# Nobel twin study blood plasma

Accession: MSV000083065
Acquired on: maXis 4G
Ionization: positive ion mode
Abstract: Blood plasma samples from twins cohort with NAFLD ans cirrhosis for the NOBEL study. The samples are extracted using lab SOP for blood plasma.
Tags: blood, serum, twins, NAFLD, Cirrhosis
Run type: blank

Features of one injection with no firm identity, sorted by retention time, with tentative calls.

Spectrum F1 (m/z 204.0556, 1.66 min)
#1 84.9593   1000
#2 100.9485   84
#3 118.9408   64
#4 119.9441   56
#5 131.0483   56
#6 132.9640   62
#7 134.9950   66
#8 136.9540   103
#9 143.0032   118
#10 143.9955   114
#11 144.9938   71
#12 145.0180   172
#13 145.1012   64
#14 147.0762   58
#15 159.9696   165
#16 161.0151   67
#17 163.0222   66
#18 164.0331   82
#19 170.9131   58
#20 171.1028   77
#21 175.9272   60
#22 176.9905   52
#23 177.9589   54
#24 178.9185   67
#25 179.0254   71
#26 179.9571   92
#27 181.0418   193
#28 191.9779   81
No formula scored well. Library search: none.

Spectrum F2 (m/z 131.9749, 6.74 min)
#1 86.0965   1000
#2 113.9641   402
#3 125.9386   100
Tentative composition C3H2NO3S+.

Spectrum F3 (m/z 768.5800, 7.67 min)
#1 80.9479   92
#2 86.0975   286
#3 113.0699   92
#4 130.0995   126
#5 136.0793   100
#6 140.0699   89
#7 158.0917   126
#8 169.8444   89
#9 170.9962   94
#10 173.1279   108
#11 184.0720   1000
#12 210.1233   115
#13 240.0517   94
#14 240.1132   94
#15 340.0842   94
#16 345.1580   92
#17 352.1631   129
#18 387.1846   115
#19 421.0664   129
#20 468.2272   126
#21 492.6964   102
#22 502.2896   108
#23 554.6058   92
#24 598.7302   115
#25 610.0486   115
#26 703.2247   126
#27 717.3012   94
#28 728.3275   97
No formula scored well. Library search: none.
